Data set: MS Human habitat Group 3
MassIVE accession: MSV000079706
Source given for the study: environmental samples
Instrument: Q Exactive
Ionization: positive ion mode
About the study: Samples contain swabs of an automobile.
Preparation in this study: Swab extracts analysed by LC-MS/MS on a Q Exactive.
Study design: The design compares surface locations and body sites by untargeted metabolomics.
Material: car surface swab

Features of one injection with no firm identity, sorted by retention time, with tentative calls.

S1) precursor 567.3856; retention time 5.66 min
85.102:12[C6H13+] 87.045:13[C4H7O2+] 89.060:26 97.102:8[C7H13+] 121.065:7[C8H9O+] 133.086:14 173.081:8[C8H13O4+] 199.096:14[C10H15O4+] 215.128:100[C11H19O4+] 216.131:15 255.232:10[C16H31O2+] 269.247:8[C17H33O2+] 417.300:9[C26H41O4+] 549.378:8[C32H53O7+ (loss of H2O)]
Annotation?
Ion formula probably C32H55O8+. Another ion of the same compound would help confirm this.

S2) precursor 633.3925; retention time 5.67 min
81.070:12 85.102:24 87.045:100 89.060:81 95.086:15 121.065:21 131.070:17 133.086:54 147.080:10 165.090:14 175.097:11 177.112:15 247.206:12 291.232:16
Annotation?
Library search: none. Formula: undetermined. By mass alone: 95.086 C7H11+, 89.060 C4H9O2+, 87.045 C4H7O2+, 85.102 C6H13+, 81.070 C6H9+.

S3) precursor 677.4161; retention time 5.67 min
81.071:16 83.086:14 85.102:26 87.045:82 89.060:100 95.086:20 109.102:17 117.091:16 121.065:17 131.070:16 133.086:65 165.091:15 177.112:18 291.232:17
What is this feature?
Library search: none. Formula: undetermined. By mass alone: 121.065 C8H9O+, 117.091 C6H13O2+, 109.102 C8H13+, 95.086 C7H11+, 89.060 C4H9O2+, 87.045 C4H7O2+, 85.102 C6H13+, 83.086 C6H11+, 81.071 C6H9+.

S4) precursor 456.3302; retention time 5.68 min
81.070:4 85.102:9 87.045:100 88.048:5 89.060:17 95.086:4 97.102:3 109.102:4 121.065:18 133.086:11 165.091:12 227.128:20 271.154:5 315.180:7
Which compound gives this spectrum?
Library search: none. Tentative formulas, best first: C25H46NO6+ (93% of fragment height). By mass alone: 121.065 C8H9O+, 89.060 C4H9O2+, 87.045 C4H7O2+, 85.102 C6H13+.

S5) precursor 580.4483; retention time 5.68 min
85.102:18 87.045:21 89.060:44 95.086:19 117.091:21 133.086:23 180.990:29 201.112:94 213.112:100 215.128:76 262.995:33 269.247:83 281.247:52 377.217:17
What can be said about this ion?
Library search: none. Formula: undetermined. By mass alone: 117.091 C6H13O2+, 95.086 C7H11+, 89.060 C4H9O2+, 87.045 C4H7O2+, 85.102 C6H13+.

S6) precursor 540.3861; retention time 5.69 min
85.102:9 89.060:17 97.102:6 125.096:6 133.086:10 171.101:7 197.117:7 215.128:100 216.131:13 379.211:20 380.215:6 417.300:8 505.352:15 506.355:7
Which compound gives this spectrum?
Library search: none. Formula: undetermined. Neutral losses: H2O + NH3 to 505.352. By mass alone: 97.102 C7H13+, 89.060 C4H9O2+, 85.102 C6H13+.

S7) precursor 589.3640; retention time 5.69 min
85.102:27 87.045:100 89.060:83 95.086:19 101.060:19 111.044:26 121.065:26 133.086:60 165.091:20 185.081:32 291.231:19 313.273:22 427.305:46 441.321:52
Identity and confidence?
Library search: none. Formula: undetermined. By mass alone: 121.065 C8H9O+, 111.044 C6H7O2+, 101.060 C5H9O2+, 95.086 C7H11+, 89.060 C4H9O2+, 87.045 C4H7O2+, 85.102 C6H13+.

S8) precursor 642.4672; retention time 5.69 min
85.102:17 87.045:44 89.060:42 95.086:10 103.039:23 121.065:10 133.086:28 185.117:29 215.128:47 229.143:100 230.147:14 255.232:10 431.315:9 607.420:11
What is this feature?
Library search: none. Formula: undetermined. By mass alone: 121.065 C8H9O+, 103.039 C4H7O3+, 95.086 C7H11+, 89.060 C4H9O2+, 87.045 C4H7O2+, 85.102 C6H13+.
